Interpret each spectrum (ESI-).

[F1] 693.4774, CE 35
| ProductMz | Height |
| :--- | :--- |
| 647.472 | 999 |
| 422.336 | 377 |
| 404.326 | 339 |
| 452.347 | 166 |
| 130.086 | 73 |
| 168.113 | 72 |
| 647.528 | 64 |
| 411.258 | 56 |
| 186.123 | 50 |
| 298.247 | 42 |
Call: Precursor loses CH2O2 to 647.472. Formula candidates: C37H65N4O8- (87% of fragment height). Retention 2.9 min.

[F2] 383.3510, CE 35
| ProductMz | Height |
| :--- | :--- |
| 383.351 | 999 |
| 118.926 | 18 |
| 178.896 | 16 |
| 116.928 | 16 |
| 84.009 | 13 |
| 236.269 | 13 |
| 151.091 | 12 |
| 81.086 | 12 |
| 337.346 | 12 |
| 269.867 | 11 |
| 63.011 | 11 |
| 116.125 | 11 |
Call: Ion formula C24H47O3-; adduct and structure open. This scan alone may not settle the call. Retention 2.9 min.

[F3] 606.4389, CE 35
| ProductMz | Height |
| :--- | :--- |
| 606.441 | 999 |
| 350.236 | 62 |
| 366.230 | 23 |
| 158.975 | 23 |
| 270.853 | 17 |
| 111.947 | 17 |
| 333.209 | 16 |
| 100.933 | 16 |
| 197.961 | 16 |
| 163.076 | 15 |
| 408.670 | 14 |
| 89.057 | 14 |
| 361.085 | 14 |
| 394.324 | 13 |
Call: Formula candidates: C32H64NO7S- (58% of fragment height). Retention 2.9 min.

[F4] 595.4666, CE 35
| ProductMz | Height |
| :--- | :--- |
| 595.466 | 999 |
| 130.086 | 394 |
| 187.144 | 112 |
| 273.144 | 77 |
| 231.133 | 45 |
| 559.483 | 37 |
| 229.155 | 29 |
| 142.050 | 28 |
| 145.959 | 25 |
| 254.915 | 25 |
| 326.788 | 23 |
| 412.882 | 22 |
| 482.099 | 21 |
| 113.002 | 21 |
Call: C34H63N2O6-; most likely C34H64N2O6 as [M-H]-. No structure assigned. (p = 0.71). Retention 2.9 min.
Peaks: 595.466 precursor; 273.144 C12H21N2O5-; 231.133 C10H19N2O4-; 229.155 C11H21N2O3-; 187.144 C9H19N2O2-; 142.050 C6H8NO3-; 130.086 C6H12NO2-

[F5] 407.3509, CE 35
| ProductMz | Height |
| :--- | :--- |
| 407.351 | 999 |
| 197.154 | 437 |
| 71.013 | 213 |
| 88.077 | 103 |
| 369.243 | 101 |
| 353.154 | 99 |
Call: Best ion formula, uncertain: C26H47O3-. Another ion of the same compound would help confirm this. (p = 0.85). Retention 2.9 min.
Peaks: 407.351 precursor; 197.154 C12H21O2-; 71.013 C3H3O2-

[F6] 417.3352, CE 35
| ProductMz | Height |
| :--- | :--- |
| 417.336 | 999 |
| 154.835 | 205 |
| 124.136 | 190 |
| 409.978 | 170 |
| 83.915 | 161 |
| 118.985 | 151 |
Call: Best ion formula, uncertain: C27H45O3-. Another ion of the same compound would help confirm this. Retention 3.1 min.

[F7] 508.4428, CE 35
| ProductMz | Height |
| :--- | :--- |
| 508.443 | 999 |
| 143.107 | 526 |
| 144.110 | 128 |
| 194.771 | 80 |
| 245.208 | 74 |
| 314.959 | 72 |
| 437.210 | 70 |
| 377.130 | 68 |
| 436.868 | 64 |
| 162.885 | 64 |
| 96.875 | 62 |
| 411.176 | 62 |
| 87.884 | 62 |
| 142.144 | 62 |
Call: Ion formula C32H59O4-; adduct and structure open. The selected precursor is its M+1 isotope peak. The spectrum may be mixed. Retention 3.1 min.

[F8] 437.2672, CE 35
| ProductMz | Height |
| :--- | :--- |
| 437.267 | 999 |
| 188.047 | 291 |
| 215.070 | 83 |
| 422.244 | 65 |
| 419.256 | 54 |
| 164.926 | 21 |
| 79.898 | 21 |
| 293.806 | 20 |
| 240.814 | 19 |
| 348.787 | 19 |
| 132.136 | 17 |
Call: Precursor loses H2O to 419.256. Formula candidates: C28H37O4- (61% of fragment height). Top candidate: [M-H]- of C28H38O4. Under C28H37O4-: main product ions: 419.256 C28H35O3-, 215.070 C13H11O3-. Retention 3.2 min.

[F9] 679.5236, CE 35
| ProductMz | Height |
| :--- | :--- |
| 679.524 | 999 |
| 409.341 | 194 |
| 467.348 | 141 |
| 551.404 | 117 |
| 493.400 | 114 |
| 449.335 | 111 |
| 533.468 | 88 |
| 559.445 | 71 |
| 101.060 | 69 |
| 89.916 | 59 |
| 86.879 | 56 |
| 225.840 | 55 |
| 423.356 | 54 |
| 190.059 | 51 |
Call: Best ion formula, uncertain: C39H71N2O7-. (p = 0.65). Retention 3.2 min.
Peaks: 679.524 precursor; 559.445 C34H59N2O4- (loss of C5H12O3); 533.468 C33H61N2O3- (loss of C6H10O4); 493.400 C29H53N2O4- (loss of C10H18O3); 467.348 C26H47N2O5-; 449.335 C26H45N2O4-; 423.356 C25H47N2O3-; 409.341 C24H45N2O3-; 101.060 C5H9O2-

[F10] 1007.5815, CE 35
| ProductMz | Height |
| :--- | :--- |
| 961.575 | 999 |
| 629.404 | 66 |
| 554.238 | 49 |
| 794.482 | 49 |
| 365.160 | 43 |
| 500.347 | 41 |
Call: Best ion formula, uncertain: C57H79N6O10-. (p = 0.69). Retention 3.2 min.
Peaks: 961.575 C56H77N6O8- (loss of CH2O2)

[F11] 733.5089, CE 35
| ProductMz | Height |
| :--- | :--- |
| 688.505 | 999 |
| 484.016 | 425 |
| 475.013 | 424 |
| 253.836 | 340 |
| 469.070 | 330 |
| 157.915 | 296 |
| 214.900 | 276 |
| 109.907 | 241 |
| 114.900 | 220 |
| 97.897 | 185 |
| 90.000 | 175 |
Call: Best ion formula, uncertain: C39H73O12-. Another ion of the same compound would help confirm this. Some main peaks are unassigned, so the spectrum may be mixed. Retention 3.4 min.

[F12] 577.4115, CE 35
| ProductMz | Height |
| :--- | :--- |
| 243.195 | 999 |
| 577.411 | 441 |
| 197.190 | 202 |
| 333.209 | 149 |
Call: Formula candidates: C34H57O7- (85% of fragment height). Top candidate: [M-H]- of C34H58O7. Under C34H57O7-: fragments: 333.209 C20H29O4-, 243.195 C14H27O3-, 197.190 C13H25O-. Retention 3.5 min.

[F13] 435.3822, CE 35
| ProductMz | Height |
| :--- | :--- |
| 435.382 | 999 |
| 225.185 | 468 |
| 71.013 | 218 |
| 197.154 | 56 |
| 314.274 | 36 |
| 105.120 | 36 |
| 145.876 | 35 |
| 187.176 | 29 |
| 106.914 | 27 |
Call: Best ion formula, uncertain: C28H51O3-. May be an in-source fragment. (p = 0.80). Retention 3.5 min.
Peaks: 435.382 precursor; 225.185 C14H25O2-; 197.154 C12H21O2-; 71.013 C3H3O2-

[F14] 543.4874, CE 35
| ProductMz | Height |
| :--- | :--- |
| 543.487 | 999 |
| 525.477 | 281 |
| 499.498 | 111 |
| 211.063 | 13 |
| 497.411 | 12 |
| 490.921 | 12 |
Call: Precursor loses H2O to 525.477, CO2 to 499.498. Formula candidates: C35H63N2O2- (50% of fragment height). Under C35H63N2O2-: peaks explained: 525.477 C35H61N2O-, 499.498 C34H63N2-. Retention 3.5 min.

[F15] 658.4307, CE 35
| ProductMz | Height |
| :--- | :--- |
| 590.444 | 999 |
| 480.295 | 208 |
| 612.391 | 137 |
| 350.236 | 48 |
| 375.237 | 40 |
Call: Tentatively CC(C)CCCCCCCCCCCC(O)C(CS(=O)(=O)O)NC(=O)C(O)CCCCCCCCCCC(C)C or a related isomer (C32H65NO6S, [M-H+HCOONa]-). Class: Fatty Acyls. Another ion of the same compound would help confirm this. (p = 0.51). Retention 3.5 min.
Peaks: 612.391 C31H59NNaO7S- (loss of C2H6O)

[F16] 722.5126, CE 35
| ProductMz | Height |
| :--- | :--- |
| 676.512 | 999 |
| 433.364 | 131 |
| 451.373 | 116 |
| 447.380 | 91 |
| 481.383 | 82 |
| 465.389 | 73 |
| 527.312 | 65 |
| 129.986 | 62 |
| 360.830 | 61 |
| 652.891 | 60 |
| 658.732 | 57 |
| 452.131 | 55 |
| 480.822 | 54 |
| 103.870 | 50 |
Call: Best ion formula, uncertain: C39H69N4O8-. The selected precursor is its M+1 isotope peak. (p = 0.75). Retention 3.6 min.

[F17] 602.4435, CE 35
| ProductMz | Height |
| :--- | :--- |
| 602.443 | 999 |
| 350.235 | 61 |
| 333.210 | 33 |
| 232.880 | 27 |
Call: Best ion formula, uncertain: C33H64NO6S-. (p = 0.85). Retention 3.6 min.
Structure candidates for C33H65NO6S [M-H]-, most likely first: CCCCCCCCC=CCCCCC(O)C(=O)NC(CS(=O)(=O)O)C(O)CCCCCCCCCCCCCC 28%; none of these 72%
Peaks: 602.443 precursor; 350.235 C17H36NO4S-; 333.210 C17H33O4S-

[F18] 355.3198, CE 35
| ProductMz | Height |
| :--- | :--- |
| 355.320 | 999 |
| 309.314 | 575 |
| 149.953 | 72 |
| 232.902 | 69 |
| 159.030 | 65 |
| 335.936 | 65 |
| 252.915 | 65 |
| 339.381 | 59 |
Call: Best ion formula, uncertain: C22H43O3-. (p = 0.65). Retention 3.7 min.
Peaks: 355.320 precursor; 309.314 C21H41O- (loss of CH2O2)

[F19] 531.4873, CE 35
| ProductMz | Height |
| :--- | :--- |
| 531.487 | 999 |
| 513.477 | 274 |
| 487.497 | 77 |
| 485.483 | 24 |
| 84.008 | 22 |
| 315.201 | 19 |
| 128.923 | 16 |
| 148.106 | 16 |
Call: Best ion formula, uncertain: C34H63N2O2-. (p = 0.64). Retention 3.7 min.
Peaks: 531.487 precursor; 513.477 C34H61N2O- (loss of H2O); 487.497 C33H63N2- (loss of CO2); 485.483 C33H61N2- (loss of CH2O2); 84.008 C3H2NO2-

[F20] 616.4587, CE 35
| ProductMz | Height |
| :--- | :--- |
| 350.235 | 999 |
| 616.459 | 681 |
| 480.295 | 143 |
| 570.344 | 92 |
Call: Formula candidates: C37H62NO6- (62% of fragment height). Retention 3.7 min.

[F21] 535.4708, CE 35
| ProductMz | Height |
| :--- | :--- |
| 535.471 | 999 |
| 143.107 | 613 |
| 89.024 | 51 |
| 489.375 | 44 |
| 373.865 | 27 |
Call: C34H63O4-; most likely C34H64O4 as [M-H]-. No structure assigned. This scan alone may not settle the call. (p = 0.80). Retention 3.8 min.
Structure candidates for C34H64O4 [M-H]-, most likely first: 9-octanoyloxyhexacos-15-enoic acid, CCCCCCCCCCC=CCCCCCC(CCCCCCCC(=O)O)OC(=O)CCCCCCC 33%; none of these 67%
Peaks: 535.471 precursor; 143.107 C8H15O2-; 89.024 C3H5O3-

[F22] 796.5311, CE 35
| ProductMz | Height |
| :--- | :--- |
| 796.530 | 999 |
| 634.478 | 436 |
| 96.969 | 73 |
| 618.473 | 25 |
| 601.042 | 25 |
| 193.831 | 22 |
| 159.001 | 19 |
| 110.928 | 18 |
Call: C40H79NO12P-; most likely C40H80NO12P as [M-H]-. No structure assigned. Class: Sphingolipids. (p = 0.87). Retention 3.8 min.
Peaks: 796.530 precursor; 634.478 C34H69NO7P- (loss of C6H10O5); 618.473 C37H64NO6- (loss of C3H15O6P); 96.969 H2O4P-

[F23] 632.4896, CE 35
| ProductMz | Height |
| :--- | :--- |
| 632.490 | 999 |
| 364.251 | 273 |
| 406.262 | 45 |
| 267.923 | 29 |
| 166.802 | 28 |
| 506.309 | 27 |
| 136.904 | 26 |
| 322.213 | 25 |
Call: Best ion formula, uncertain: C35H70NO6S-. Class: Fatty Acyls. This scan alone may not settle the call. (p = 0.82). Retention 4.5 min.
Peaks: 632.490 precursor; 406.262 C20H40NO5S-; 364.251 C18H38NO4S-

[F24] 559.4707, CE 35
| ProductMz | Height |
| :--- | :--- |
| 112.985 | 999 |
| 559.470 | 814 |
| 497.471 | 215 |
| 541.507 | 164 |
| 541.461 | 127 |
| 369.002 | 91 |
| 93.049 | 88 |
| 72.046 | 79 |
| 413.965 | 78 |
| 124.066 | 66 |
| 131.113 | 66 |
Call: Ion formula C36H63O4-; adduct and structure open. Another ion of the same compound would help confirm this. The spectrum may be mixed. Retention 4.8 min.

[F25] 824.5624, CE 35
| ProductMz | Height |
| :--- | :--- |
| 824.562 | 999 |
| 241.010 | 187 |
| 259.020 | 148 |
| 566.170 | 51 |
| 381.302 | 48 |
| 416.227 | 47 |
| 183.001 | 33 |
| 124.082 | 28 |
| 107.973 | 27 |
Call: C42H83NO12P-; most likely C42H84NO12P as [M-H]-. No structure assigned. (p = 0.75). Retention 5.0 min.
Peaks: 824.562 precursor; 416.227 C20H34NO8-; 381.302 C23H41O4-; 241.010 C6H10O8P-

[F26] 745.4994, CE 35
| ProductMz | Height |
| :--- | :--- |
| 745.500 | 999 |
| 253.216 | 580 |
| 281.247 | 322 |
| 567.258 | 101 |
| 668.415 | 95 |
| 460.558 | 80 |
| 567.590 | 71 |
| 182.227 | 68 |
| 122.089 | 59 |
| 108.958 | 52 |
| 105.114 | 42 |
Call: C40H74O10P-; most likely C40H75O10P as [M-H]-. No structure assigned. (p = 0.75). Retention 5.0 min.
Peaks: 745.500 precursor; 281.247 C18H33O2-; 253.216 C16H29O2-

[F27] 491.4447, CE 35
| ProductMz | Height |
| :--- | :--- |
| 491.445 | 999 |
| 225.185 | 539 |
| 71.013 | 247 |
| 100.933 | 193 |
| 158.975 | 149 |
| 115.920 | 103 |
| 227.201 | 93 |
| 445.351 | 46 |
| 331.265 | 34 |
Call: Best ion formula, uncertain: C32H59O3-. (p = 0.64) The spectrum may be mixed. Retention 5.3 min.
Structure candidates for C32H60O3 [M-H]-, most likely first: CCCCC=CCCCCCCCC(=O)OCCCCCCCCC=CCC(O)CCCCCC (in silico) 10%; 14-hydroxytetradecyl (9Z,12Z)-octadeca-9,12-dienoate, CCCCCC=CCC=CCCCCCCCC(=O)OCCCCCCCCCCCCCCO 8%; [(Z)-tetradec-9-enoyl] octadecanoate, CCCCC=CCCCCCCCC(=O)OC(=O)CCCCCCCCCCCCCCCCC 5%; none of these 77%
Peaks: 491.445 precursor; 227.201 C14H27O2-; 225.185 C14H25O2-; 71.013 C3H3O2-

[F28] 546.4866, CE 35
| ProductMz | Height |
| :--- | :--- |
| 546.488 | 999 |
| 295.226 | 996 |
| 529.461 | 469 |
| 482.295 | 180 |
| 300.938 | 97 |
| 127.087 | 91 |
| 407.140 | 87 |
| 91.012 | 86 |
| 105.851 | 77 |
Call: Precursor loses NH3 to 529.461. Formula candidates: C35H64NO3- (47% of fragment height). Top candidate: [M-H]- of C35H65NO3. Under C35H64NO3-: peaks explained: 529.461 C35H61O3-, 295.226 C18H31O3-. Retention 5.3 min.

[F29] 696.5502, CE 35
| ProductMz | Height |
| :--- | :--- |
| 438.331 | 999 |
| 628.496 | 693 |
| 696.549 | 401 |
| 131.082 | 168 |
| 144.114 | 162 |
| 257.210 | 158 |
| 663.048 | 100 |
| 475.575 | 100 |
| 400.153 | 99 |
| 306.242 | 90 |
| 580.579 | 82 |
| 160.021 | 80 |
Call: Best ion formula, uncertain: C39H74N3O7-. (p = 0.69). Retention 5.5 min.
Structure candidates for C39H75N3O7 [M-H]-, most likely first: CC(C)CCCCCCCCCCCC(CC(=O)NCC(=O)NC(CCCN)C(=O)O)OC(=O)C(O)CCCCCCCCCCC(C)C 8%; CC(C)CCCCCCCCCCCC(CC(=O)NCC(=O)NC(CCCN)C(=O)O)OC(=O)CC(O)CCCCCCCCCC(C)C (in silico) 4%; none of these 88%
Peaks: 696.549 precursor; 580.579 C36H74N3O2- (loss of C3O5); 438.331 C24H44N3O4-; 306.242 C19H32NO2-; 257.210 C15H29O3-; 144.114 C6H14N3O-; 131.082 C5H11N2O2-

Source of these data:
Organism: Homo sapiens
MS platform: Obitrap ID-X Tribrid
Method: HILIC, negative ESI, metabolomics
Clinical group: deceased body donor
Material: tibial bone
Decomposition stage: Skeletonised
Time: 219 days post-mortem
Data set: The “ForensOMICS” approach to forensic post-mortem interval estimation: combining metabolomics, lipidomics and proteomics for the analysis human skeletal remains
